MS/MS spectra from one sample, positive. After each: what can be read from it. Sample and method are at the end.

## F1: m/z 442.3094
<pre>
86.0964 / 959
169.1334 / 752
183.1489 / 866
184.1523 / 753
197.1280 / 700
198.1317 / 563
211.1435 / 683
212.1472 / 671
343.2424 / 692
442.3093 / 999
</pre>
By mass alone: 169.1334 C9H17N2O+, 86.0964 C5H12N+. Often a marker: 86.0964 (leucine or isoleucine immonium); isomers are possible. Formula: undetermined. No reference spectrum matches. Elutes at 2.7 min.

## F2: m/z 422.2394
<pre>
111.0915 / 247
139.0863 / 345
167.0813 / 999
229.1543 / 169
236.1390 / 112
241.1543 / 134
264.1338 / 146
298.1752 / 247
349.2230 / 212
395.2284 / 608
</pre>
Ion formula probably C20H32N5O5+. Elutes at 2.7 min.
Peak formulas, by exact mass: m/z 395.2284 C19H31N4O5+ (HCN lost) | m/z 349.2230 C18H29N4O3+ (C2H3NO2 lost) | m/z 298.1752 C14H24N3O4+ (C6H8N2O lost) | m/z 264.1338 C13H18N3O3+ (C7H14N2O2 lost) | m/z 241.1543 C12H21N2O3+ (C8H11N3O2 lost) | m/z 236.1390 C12H18N3O2+ (C8H14N2O3 lost) | m/z 229.1543 C11H21N2O3+ (C9H11N3O2 lost) | m/z 167.0813 C8H11N2O2+ | m/z 139.0863 C7H11N2O+ | m/z 111.0915 C6H11N2+

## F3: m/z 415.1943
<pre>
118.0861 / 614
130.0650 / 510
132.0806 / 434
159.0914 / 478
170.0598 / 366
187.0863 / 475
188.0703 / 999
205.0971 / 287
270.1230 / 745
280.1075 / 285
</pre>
By mass alone: 159.0914 C10H11N2+, 132.0806 C9H10N+, 130.0650 C9H8N+, 118.0861 C5H12NO2+. Often a marker: 159.0914 (tryptophan immonium), 130.0650 (indole methylene); isomers are possible. Formula: undetermined. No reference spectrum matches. Elutes at 2.7 min.

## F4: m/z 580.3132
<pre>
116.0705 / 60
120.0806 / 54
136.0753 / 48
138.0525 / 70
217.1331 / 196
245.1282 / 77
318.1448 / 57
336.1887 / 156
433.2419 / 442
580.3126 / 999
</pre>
By mass alone: 120.0806 C8H10N+, 116.0705 C5H10NO2+. Formula: undetermined. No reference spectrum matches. Elutes at 2.7 min.

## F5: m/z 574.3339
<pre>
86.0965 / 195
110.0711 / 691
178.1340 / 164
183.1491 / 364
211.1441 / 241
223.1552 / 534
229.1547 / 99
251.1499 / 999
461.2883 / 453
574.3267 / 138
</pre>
By mass alone: 110.0711 C5H8N3+, 86.0965 C5H12N+. Often a marker: 110.0711 (histidine immonium), 86.0965 (leucine or isoleucine immonium); isomers are possible. Formula: undetermined. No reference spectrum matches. Elutes at 2.8 min.

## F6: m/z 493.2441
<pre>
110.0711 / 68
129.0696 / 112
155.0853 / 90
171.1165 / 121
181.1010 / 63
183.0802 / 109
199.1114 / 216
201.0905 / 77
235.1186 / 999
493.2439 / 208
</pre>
Ion formula probably C27H33N4O5+. Elutes at 2.8 min.
Peak formulas, by exact mass: m/z 493.2439 precursor | m/z 235.1186 C11H15N4O2+ | m/z 201.0905 C13H13O2+ | m/z 199.1114 C14H15O+ | m/z 183.0802 C13H11O+ | m/z 181.1010 C14H13+ | m/z 171.1165 C13H15+ | m/z 155.0853 C12H11+ | m/z 129.0696 C10H9+ | m/z 110.0711 C5H8N3+

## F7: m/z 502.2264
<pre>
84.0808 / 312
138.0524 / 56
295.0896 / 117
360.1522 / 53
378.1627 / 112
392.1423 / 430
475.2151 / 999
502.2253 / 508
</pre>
Precursor loses HCN to 475.2151. By mass alone: 84.0808 C5H10N+. Often a marker: 84.0808 (lysine or pipecolate immonium); isomers are possible. Formula: undetermined. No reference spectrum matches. Elutes at 2.8 min.

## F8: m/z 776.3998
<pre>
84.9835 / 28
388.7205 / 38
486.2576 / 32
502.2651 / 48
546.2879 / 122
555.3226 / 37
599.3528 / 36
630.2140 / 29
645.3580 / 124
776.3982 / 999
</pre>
C35H59N7NaO9S+; most likely C35H59N7O9S as [M+Na]+. No structure assigned. This ion alone may not settle the call. Elutes at 2.8 min.

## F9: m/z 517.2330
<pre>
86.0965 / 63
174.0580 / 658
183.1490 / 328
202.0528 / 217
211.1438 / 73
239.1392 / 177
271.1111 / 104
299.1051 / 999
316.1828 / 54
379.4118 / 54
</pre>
Ion formula probably C30H33N2O6+. Elutes at 2.8 min.
Peak formulas, by exact mass: m/z 299.1051 C21H15O2+ | m/z 271.1111 C20H15O+ | m/z 239.1392 C12H19N2O3+ | m/z 211.1438 C11H19N2O2+ | m/z 183.1490 C10H19N2O+ | m/z 86.0965 C5H12N+
Ranked candidates for C30H32N2O6 [M+H]+: COc1cc(C=C(C#N)C(=O)NCc2ccco2)ccc1OC(=O)CCCOc1ccc(C(C)C)c(C)c1 0.18 | COc1cc(C=C(C#N)C(=O)NCc2ccco2)ccc1OC(=O)CCCOc1ccc(C(C)(C)C)cc1 0.10 | other 0.72

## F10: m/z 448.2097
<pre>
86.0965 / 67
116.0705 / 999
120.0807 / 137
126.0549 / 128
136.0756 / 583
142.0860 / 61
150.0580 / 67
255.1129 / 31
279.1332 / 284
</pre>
By mass alone: 136.0756 C8H10NO+, 126.0549 C6H8NO2+, 120.0807 C8H10N+, 116.0705 C5H10NO2+, 86.0965 C5H12N+. Often a marker: 136.0756 (tyrosine immonium); isomers are possible. Formula: undetermined. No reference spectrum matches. Elutes at 2.8 min.

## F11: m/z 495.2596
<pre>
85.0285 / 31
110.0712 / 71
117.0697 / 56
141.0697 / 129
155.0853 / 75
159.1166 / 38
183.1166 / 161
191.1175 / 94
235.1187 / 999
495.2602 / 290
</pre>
Ion formula probably C27H35N4O5+. This ion alone may not settle the call. Elutes at 2.8 min.
Peak formulas, by exact mass: m/z 495.2602 precursor | m/z 235.1187 C11H15N4O2+ | m/z 191.1175 C11H15N2O+ | m/z 183.1166 C14H15+ | m/z 155.0853 C12H11+ | m/z 141.0697 C11H9+ | m/z 117.0697 C9H9+ | m/z 110.0712 C5H8N3+

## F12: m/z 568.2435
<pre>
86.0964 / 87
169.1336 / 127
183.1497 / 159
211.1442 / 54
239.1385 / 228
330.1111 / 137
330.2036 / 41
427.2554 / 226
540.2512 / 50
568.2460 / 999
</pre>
By mass alone: 169.1336 C9H17N2O+, 86.0964 C5H12N+. Often a marker: 86.0964 (leucine or isoleucine immonium); isomers are possible. Formula: undetermined. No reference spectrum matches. Elutes at 2.8 min.

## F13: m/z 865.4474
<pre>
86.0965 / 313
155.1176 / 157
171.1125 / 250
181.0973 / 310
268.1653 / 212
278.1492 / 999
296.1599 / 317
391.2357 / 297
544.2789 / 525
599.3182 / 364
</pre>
By mass alone: 86.0965 C5H12N+. Often a marker: 86.0965 (leucine or isoleucine immonium); isomers are possible. Formula: undetermined. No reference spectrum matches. Elutes at 2.9 min.

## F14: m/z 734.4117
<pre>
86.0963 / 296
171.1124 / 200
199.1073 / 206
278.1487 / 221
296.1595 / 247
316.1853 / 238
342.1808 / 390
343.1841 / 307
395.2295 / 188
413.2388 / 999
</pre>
Ion formula probably C35H56N7O10+. Elutes at 2.9 min.
Peak formulas, by exact mass: m/z 342.1808 C19H24N3O3+ | m/z 316.1853 C14H26N3O5+ | m/z 296.1595 C14H22N3O4+ | m/z 278.1487 C14H20N3O3+ | m/z 199.1073 C9H15N2O3+ | m/z 171.1124 C8H15N2O2+ | m/z 86.0963 C5H12N+

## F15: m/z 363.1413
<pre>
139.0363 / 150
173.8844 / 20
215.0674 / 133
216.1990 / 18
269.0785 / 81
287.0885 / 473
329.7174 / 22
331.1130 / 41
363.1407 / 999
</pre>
Ion formula probably C17H24NaO7+. Elutes at 2.9 min.
Peak formulas, by exact mass: m/z 363.1407 precursor | m/z 331.1130 C16H20NaO6+ (CH4O lost) | m/z 287.0885 C14H16NaO5+ (C3H8O2 lost) | m/z 215.0674 C11H12NaO3+ (C6H12O4 lost) | m/z 139.0363 C5H8NaO3+

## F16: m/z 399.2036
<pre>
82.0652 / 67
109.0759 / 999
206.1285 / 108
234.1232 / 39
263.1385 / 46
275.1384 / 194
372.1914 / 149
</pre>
C21H27N4O4+; most likely C21H26N4O4 as [M+H]+. No structure assigned. This ion alone may not settle the call. Elutes at 2.9 min.
Peak formulas, by exact mass: m/z 372.1914 C20H26N3O4+ (HCN lost) | m/z 275.1384 C15H19N2O3+ (C6H8N2O lost) | m/z 263.1385 C14H19N2O3+ (C7H8N2O lost) | m/z 206.1285 C11H16N3O+ (C10H11NO3 lost) | m/z 109.0759 C6H9N2+ | m/z 82.0652 C5H8N+

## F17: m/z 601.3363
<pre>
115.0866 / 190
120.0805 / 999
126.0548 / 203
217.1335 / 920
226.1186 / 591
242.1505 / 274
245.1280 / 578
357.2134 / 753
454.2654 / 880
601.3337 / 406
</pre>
By mass alone: 126.0548 C6H8NO2+, 120.0805 C8H10N+, 115.0866 C5H11N2O+. Often a marker: 120.0805 (phenylalanine immonium); isomers are possible. Formula: undetermined. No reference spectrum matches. Elutes at 2.9 min.

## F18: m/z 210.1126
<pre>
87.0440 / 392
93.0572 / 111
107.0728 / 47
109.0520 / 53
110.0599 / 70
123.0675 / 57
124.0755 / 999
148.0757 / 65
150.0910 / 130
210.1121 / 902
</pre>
C11H16NO3+; most likely C11H15NO3 as [M+H]+. No structure assigned. Elutes at 2.9 min.
Peak formulas, by exact mass: m/z 210.1121 precursor | m/z 150.0910 C9H12NO+ (C2H4O2 lost) | m/z 148.0757 C9H10NO+ (C2H6O2 lost) | m/z 124.0755 C7H10NO+ (C4H6O2 lost) | m/z 110.0599 C6H8NO+ (C5H8O2 lost) | m/z 93.0572 C6H7N+• | m/z 87.0440 C4H7O2+ (C7H9NO lost)

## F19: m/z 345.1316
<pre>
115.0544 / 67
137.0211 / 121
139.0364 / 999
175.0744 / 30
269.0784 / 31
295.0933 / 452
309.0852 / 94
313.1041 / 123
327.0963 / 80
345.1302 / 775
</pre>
Ion formula probably C17H22NaO6+. Elutes at 3.0 min.
Peak formulas, by exact mass: m/z 345.1302 precursor | m/z 313.1041 C16H18NaO5+ (CH4O lost) | m/z 139.0364 C5H8NaO3+ | m/z 137.0211 C5H6NaO3+ | m/z 115.0544 C9H7+

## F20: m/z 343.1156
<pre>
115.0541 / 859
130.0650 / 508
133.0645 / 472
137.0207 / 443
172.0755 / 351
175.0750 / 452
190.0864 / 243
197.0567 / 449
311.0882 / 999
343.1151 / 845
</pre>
Precursor loses CH4O to 311.0882, C6H10O4 to 197.0567. By mass alone: 130.0650 C9H8N+, 115.0541 C9H7+. Often a marker: 130.0650 (indole methylene); isomers are possible. Formula: undetermined. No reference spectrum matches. Elutes at 3.0 min.

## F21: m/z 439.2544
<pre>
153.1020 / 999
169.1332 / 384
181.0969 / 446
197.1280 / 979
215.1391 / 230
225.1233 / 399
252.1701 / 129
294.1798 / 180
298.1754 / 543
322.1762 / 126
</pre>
Ion formula probably C21H35N4O6+. Elutes at 3.0 min.
Peak formulas, by exact mass: m/z 322.1762 C16H24N3O4+ (C5H11NO2 lost) | m/z 298.1754 C14H24N3O4+ (C7H11NO2 lost) | m/z 294.1798 C15H24N3O3+ (C6H11NO3 lost) | m/z 252.1701 C13H22N3O2+ (C8H13NO4 lost) | m/z 225.1233 C11H17N2O3+ | m/z 215.1391 C10H19N2O3+ | m/z 197.1280 C10H17N2O2+ | m/z 181.0969 C9H13N2O2+ | m/z 169.1332 C9H17N2O+ | m/z 153.1020 C8H13N2O+

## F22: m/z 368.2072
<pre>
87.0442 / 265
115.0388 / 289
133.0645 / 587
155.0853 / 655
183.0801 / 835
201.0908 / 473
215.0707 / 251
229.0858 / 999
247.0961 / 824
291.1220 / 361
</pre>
Ion formula probably C19H30NO6+. Elutes at 3.1 min.
Peak formulas, by exact mass: m/z 291.1220 C16H19O5+ (C3H11NO lost) | m/z 201.0908 C13H13O2+ (C6H17NO4 lost) | m/z 183.0801 C13H11O+ (C6H19NO5 lost) | m/z 155.0853 C12H11+ | m/z 133.0645 C9H9O+ | m/z 115.0388 C5H7O3+ | m/z 87.0442 C4H7O2+

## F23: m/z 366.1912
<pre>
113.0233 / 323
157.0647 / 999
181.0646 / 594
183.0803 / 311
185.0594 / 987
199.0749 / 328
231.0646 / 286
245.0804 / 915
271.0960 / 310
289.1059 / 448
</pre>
By mass alone: 113.0233 C5H5O3+. Formula: undetermined. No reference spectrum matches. Elutes at 3.1 min.

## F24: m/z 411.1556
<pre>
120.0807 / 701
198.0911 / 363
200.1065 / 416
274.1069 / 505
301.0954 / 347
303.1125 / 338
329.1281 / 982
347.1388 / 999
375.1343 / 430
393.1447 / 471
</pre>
C22H23N2O6+; most likely C22H22N2O6 as [M+H]+. No structure assigned. Elutes at 3.9 min.
Peak formulas, by exact mass: m/z 393.1447 C22H21N2O5+ (H2O lost) | m/z 375.1343 C22H19N2O4+ (2 H2O lost) | m/z 347.1388 C21H19N2O3+ (CH2O2 + H2O lost) | m/z 329.1281 C21H17N2O2+ (CH6O4 lost) | m/z 303.1125 C19H15N2O2+ (C3H8O4 lost) | m/z 301.0954 C19H13N2O2+ (C3H10O4 lost) | m/z 274.1069 C15H16NO4+ (C7H7NO2 lost) | m/z 200.1065 C13H14NO+ | m/z 198.0911 C13H12NO+ | m/z 120.0807 C8H10N+

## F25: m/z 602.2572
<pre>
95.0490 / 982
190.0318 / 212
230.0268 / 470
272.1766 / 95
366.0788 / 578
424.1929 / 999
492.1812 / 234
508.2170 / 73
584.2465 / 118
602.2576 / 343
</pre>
Precursor loses H2O to 584.2465. By mass alone: 95.0490 C6H7O+. Formula candidates: C29H41NNaO11+ 0.49. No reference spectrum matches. Elutes at 5.6 min.

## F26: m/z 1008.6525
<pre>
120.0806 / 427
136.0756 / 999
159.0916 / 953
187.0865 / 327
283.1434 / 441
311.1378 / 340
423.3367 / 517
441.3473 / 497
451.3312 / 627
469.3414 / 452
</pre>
By mass alone: 159.0916 C10H11N2+, 136.0756 C8H10NO+, 120.0806 C8H10N+. Often a marker: 159.0916 (tryptophan immonium), 136.0756 (tyrosine immonium), 120.0806 (phenylalanine immonium); isomers are possible. Formula: undetermined. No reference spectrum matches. Elutes at 5.8 min.

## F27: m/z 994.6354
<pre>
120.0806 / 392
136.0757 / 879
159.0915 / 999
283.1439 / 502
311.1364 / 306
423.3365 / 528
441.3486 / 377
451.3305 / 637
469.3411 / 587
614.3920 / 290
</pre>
By mass alone: 159.0915 C10H11N2+, 136.0757 C8H10NO+, 120.0806 C8H10N+. Often a marker: 159.0915 (tryptophan immonium), 136.0757 (tyrosine immonium), 120.0806 (phenylalanine immonium); isomers are possible. Formula: undetermined. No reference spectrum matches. Elutes at 5.8 min.

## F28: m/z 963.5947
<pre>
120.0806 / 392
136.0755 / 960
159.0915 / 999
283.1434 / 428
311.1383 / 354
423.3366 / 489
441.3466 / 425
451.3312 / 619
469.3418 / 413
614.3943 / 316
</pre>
By mass alone: 159.0915 C10H11N2+, 136.0755 C8H10NO+, 120.0806 C8H10N+. Often a marker: 159.0915 (tryptophan immonium), 136.0755 (tyrosine immonium), 120.0806 (phenylalanine immonium); isomers are possible. Formula: undetermined. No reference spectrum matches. Elutes at 5.8 min.

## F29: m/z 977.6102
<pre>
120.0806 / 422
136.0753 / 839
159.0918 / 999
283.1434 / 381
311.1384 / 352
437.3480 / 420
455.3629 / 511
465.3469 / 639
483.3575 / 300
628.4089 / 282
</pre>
By mass alone: 159.0918 C10H11N2+, 120.0806 C8H10N+. Often a marker: 159.0918 (tryptophan immonium), 120.0806 (phenylalanine immonium); isomers are possible. Formula: undetermined. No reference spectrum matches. Elutes at 5.8 min.

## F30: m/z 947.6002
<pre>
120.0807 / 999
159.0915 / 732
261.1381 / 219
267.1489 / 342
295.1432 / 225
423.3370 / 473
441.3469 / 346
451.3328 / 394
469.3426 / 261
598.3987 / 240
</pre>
By mass alone: 159.0915 C10H11N2+, 120.0807 C8H10N+. Often a marker: 159.0915 (tryptophan immonium), 120.0807 (phenylalanine immonium); isomers are possible. Formula: undetermined. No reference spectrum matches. Elutes at 5.9 min.

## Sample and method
Species: Pseudomonas
Acquired on: Q Exactive
Preparation in this study: Crude Pseudomonas extract fractionated by SPE (20-100%) and numbered chromatographic fractions; LC-MS/MS on a Q Exactive.
Dataset: Fractions Pseudomonas
